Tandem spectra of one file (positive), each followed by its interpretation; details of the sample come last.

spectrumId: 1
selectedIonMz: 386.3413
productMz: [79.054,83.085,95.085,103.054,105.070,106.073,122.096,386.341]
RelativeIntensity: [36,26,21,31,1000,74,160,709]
label: [null,null,null,null,"C8H9+",null,"C8H12N+","C26H44NO+ (precursor)"]
-> A weak lead: FA 18:1 amide of phenethylamine, C26H43NO, [M+H]+. (p = 0.53). RT = 1108 s

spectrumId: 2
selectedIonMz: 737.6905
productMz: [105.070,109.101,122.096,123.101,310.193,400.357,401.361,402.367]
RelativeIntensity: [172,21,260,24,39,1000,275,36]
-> Fragments with one fitting formula: 122.096 C8H12N+, 105.070 C8H9+. No formula scored well. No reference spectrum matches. RT = 1135 s

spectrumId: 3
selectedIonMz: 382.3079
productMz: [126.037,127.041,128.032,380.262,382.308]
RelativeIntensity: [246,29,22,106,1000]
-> Tentative composition C26H40NO+. A better scan would help confirm this. RT = 1082 s

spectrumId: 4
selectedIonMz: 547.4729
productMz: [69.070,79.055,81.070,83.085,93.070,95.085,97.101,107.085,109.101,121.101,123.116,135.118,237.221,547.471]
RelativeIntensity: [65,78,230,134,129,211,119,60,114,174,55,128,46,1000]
label: ["C5H9+","C6H7+","C6H9+","C6H11+","C7H9+","C7H11+","C7H13+","C8H11+","C8H13+","C9H13+","C9H15+","C10H15+","C16H29O+","C35H63O4+ (precursor)"]
-> Tentative composition C35H63O4+. RT = 1156 s

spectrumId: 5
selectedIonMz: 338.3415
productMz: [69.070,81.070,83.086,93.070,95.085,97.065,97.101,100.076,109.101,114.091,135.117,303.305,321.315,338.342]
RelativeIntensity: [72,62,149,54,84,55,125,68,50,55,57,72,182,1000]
label: ["C5H9+","C6H9+","C6H11+","C7H9+","C7H11+","C6H9O+","C7H13+","C5H10NO+","C8H13+","C6H12NO+","C10H15+","C22H39+ loss of H2O + NH3","C22H41O+ loss of NH3","C22H44NO+ (precursor)"]
-> C22H44NO+; most likely C22H43NO as [M+H]+. No structure assigned. Class: Fatty Acyls. (p = 0.96). RT = 1130 s

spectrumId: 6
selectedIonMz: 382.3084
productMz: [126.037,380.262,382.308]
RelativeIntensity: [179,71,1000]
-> Ion formula C24H41NNaO+; adduct and structure open. Another ion of the same compound would help confirm this. RT = 1081 s

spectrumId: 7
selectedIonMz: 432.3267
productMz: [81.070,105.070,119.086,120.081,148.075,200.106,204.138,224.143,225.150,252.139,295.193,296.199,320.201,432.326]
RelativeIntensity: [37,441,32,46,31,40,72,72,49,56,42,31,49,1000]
label: ["C6H9+","C8H9+","C9H11+","C8H10N+","C9H10NO+","C13H14NO+","C13H18NO+","C16H18N+","C16H19N+•","C17H18NO+",null,null,"C22H26NO+","C30H42NO+ (precursor)"]
-> Tentative composition C30H42NO+. (p = 0.59). RT = 1140 s

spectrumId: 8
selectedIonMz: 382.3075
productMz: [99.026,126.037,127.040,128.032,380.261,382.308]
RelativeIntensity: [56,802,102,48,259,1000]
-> Ion formula C24H41NNaO+; adduct and structure open. Another ion of the same compound would help confirm this. RT = 1086 s

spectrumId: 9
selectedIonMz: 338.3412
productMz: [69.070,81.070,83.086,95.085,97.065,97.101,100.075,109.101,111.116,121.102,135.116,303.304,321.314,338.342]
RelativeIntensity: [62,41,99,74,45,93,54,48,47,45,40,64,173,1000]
label: ["C5H9+","C6H9+","C6H11+","C7H11+","C6H9O+","C7H13+","C5H10NO+","C8H13+","C8H15+","C9H13+","C10H15+","C22H39+ loss of H2O + NH3","C22H41O+ loss of NH3","C22H44NO+ (precursor)"]
-> C22H44NO+; most likely C22H43NO as [M+H]+. No structure assigned. (p = 0.94). RT = 1160 s

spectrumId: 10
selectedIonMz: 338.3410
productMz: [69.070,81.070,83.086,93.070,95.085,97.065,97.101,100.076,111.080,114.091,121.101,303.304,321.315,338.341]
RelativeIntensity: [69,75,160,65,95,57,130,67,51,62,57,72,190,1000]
label: ["C5H9+","C6H9+","C6H11+","C7H9+","C7H11+","C6H9O+","C7H13+","C5H10NO+","C7H11O+","C6H12NO+","C9H13+","C22H39+ loss of H2O + NH3","C22H41O+ loss of NH3","C22H44NO+ (precursor)"]
-> C22H44NO+; most likely C22H43NO as [M+H]+. No structure assigned. Class: Fatty Acyls. (p = 0.96). RT = 1144 s

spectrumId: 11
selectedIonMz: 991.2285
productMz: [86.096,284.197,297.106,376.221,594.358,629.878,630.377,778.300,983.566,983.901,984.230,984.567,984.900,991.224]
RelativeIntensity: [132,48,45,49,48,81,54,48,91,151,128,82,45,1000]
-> Fragments with one fitting formula: 86.096 C5H12N+. Commonly read as 86.096 (leucine or isoleucine immonium), though other structures fit. No formula scored well. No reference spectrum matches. RT = 1190 s

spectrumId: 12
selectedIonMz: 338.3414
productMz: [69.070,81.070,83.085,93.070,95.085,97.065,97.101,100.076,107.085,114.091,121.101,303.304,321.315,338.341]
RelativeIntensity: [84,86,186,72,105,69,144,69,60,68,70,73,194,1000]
label: ["C5H9+","C6H9+","C6H11+","C7H9+","C7H11+","C6H9O+","C7H13+","C5H10NO+","C8H11+","C6H12NO+","C9H13+","C22H39+ loss of H2O + NH3","C22H41O+ loss of NH3","C22H44NO+ (precursor)"]
-> C22H44NO+; most likely C22H43NO as [M+H]+. No structure assigned. Class: Fatty Acyls. (p = 0.96). RT = 1143 s

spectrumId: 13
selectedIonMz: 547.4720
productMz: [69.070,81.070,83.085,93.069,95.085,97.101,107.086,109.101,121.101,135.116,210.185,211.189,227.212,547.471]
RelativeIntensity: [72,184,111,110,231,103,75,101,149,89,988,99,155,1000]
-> Fragments with one fitting formula: 135.116 C10H15+, 121.101 C9H13+, 109.101 C8H13+, 107.086 C8H11+, 97.101 C7H13+, 95.085 C7H11+, 93.069 C7H9+, 83.085 C6H11+, 81.070 C6H9+, 69.070 C5H9+. No formula scored well. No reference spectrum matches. RT = 1173 s

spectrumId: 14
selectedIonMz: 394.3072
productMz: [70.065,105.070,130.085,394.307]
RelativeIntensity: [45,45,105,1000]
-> Ion formula C25H41NNaO+; adduct and structure open. Another ion of the same compound would help confirm this. RT = 1071 s

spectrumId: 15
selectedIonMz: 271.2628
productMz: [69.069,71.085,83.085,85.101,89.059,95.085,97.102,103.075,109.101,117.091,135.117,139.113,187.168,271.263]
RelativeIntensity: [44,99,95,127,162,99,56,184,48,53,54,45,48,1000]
label: ["C5H9+","C5H11+","C6H11+","C6H13+",null,"C7H11+","C7H13+","C5H11O2+","C8H13+","C6H13O2+","C10H15+",null,null,"C17H35O2+ (precursor)"]
-> C17H35O2+; most likely C17H34O2 as [M+H]+. No structure assigned. Class: Fatty Acyls. (p = 0.95). RT = 1056 s.
Chance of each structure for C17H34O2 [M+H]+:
- 0.21 FA 17:0, CCCCCCCCCCCCCCCCC(=O)O
- 0.08 Ethyl pentadecanoate, CCCCCCCCCCCCCCC(=O)OCC
- 0.71 not listed

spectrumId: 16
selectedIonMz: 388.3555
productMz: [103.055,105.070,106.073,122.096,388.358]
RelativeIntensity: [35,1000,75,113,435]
label: [null,"C8H9+",null,"C8H12N+","C26H46NO+ (precursor)"]
-> Tentatively N-(2-phenylethyl)octadecanamide, CCCCCCCCCCCCCCCCCC(=O)NCCc1ccccc1 or a related isomer (C26H45NO, [M+H]+). This structure is predicted, not taken from a compound database. Class: Fatty Acyls. (p = 0.62). RT = 1151 s.
Chance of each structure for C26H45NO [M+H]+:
- 0.62 N-(2-phenylethyl)octadecanamide, CCCCCCCCCCCCCCCCCC(=O)NCCc1ccccc1 (in silico)
- 0.38 not listed

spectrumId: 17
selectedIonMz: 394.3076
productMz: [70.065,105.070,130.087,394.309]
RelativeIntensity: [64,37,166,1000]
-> Ion formula C25H41NNaO+; adduct and structure open. Another ion of the same compound would help confirm this. RT = 1069 s

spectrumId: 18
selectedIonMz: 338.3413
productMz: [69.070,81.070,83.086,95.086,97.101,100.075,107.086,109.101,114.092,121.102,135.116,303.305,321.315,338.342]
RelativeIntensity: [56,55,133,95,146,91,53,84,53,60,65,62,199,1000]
label: ["C5H9+","C6H9+","C6H11+","C7H11+","C7H13+","C5H10NO+","C8H11+","C8H13+","C6H12NO+","C9H13+","C10H15+","C22H39+ loss of H2O + NH3","C22H41O+ loss of NH3","C22H44NO+ (precursor)"]
-> C22H44NO+; most likely C22H43NO as [M+H]+. No structure assigned. Class: Fatty Acyls. (p = 0.94). RT = 1161 s

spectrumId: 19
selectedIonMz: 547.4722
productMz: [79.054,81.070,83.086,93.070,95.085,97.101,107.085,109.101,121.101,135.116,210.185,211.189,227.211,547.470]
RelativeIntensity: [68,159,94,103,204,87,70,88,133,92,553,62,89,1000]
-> Fragments with one fitting formula: 135.116 C10H15+, 121.101 C9H13+, 109.101 C8H13+, 107.085 C8H11+, 97.101 C7H13+, 95.085 C7H11+, 93.070 C7H9+, 83.086 C6H11+, 81.070 C6H9+, 79.054 C6H7+. No formula scored well. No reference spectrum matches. RT = 1171 s

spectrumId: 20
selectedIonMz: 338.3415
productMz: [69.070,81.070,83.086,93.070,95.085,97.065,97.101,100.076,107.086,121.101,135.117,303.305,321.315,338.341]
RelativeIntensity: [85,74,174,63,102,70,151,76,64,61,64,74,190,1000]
label: ["C5H9+","C6H9+","C6H11+","C7H9+","C7H11+","C6H9O+","C7H13+","C5H10NO+","C8H11+","C9H13+","C10H15+","C22H39+ loss of H2O + NH3","C22H41O+ loss of NH3","C22H44NO+ (precursor)"]
-> C22H44NO+; most likely C22H43NO as [M+H]+. No structure assigned. (p = 0.96). RT = 1129 s

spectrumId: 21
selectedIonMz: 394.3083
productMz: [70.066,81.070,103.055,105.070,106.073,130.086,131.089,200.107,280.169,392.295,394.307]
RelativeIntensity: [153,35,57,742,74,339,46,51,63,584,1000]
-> Ion formula C25H41NNaO+; adduct and structure open. Another ion of the same compound would help confirm this. RT = 1064 s

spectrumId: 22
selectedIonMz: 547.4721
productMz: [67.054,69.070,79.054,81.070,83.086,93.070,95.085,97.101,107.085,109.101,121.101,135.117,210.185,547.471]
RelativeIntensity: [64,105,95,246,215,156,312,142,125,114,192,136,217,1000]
label: ["C5H7+","C5H9+","C6H7+","C6H9+","C6H11+","C7H9+","C7H11+","C7H13+","C8H11+","C8H13+","C9H13+","C10H15+",null,"C35H63O4+ (precursor)"]
-> Tentative composition C35H63O4+. RT = 1186 s

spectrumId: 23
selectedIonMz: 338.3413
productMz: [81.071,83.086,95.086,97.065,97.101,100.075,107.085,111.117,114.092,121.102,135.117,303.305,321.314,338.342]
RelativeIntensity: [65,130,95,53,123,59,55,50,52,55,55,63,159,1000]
label: ["C6H9+","C6H11+","C7H11+","C6H9O+","C7H13+","C5H10NO+","C8H11+","C8H15+","C6H12NO+","C9H13+","C10H15+","C22H39+ loss of H2O + NH3","C22H41O+ loss of NH3","C22H44NO+ (precursor)"]
-> C22H44NO+; most likely C22H43NO as [M+H]+. No structure assigned. Class: Fatty Acyls. (p = 0.96). RT = 1158 s

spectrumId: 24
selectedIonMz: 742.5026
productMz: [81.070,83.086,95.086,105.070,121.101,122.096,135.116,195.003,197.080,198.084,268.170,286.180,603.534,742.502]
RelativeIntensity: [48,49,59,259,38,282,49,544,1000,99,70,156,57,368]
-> Fragments with one fitting formula: 122.096 C8H12N+, 105.070 C8H9+, 95.086 C7H11+. No formula scored well. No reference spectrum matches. RT = 1180 s

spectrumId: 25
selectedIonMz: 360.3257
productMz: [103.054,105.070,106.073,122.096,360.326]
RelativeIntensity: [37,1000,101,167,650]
label: [null,"C8H9+",null,"C8H12N+","C24H42NO+ (precursor)"]
-> Likely C16 0 N-Acyl 2-phenylethylamine, CCCCCCCCCCCCCCCC(=O)NCCc1ccccc1 or a close isomer (C24H41NO, [M+H]+). Class: Fatty Acyls. (p = 0.80). RT = 1097 s.
Chance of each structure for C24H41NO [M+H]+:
- 0.80 C16 0 N-Acyl 2-phenylethylamine, CCCCCCCCCCCCCCCC(=O)NCCc1ccccc1
- 0.20 not listed

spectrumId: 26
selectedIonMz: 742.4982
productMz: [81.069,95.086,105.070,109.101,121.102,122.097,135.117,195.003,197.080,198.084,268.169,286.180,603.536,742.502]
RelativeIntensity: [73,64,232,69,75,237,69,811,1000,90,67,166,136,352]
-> Fragments with one fitting formula: 135.117 C10H15+, 122.097 C8H12N+, 109.101 C8H13+, 105.070 C8H9+, 95.086 C7H11+, 81.069 C6H9+. No formula scored well. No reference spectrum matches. RT = 1182 s

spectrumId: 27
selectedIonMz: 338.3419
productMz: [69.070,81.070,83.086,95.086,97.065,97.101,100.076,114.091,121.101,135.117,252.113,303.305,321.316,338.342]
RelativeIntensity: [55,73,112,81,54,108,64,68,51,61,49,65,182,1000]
label: ["C5H9+","C6H9+","C6H11+","C7H11+","C6H9O+","C7H13+","C5H10NO+","C6H12NO+","C9H13+","C10H15+",null,"C22H39+ loss of H2O + NH3","C22H41O+ loss of NH3","C22H44NO+ (precursor)"]
-> C22H44NO+; most likely C22H43NO as [M+H]+. No structure assigned. (p = 0.95). RT = 1128 s

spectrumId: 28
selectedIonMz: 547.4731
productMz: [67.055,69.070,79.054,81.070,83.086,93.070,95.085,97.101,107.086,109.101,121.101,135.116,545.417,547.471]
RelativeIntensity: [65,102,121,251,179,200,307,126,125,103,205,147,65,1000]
label: ["C5H7+","C5H9+","C6H7+","C6H9+","C6H11+","C7H9+","C7H11+","C7H13+","C8H11+","C8H13+","C9H13+","C10H15+",null,"C35H63O4+ (precursor)"]
-> Tentative composition C35H63O4+. RT = 1201 s

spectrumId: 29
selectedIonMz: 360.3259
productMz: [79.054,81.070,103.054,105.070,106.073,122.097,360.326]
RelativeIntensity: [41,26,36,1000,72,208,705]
label: ["C6H7+",null,null,"C8H9+",null,"C8H12N+","C24H42NO+ (precursor)"]
-> Likely C16 0 N-Acyl 2-phenylethylamine, CCCCCCCCCCCCCCCC(=O)NCCc1ccccc1 or a close isomer (C24H41NO, [M+H]+). Class: Fatty Acyls. (p = 0.80). RT = 1071 s.
Chance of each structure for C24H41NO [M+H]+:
- 0.80 C16 0 N-Acyl 2-phenylethylamine, CCCCCCCCCCCCCCCC(=O)NCCc1ccccc1
- 0.20 not listed

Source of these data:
Source: Pseudoalteromonas
MS platform: impact II
Study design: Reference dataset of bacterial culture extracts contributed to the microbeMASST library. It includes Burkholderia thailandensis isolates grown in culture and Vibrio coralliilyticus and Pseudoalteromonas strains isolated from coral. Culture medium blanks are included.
Material: bacterial culture from coral isolate
Extract: dried (lyophilized) material
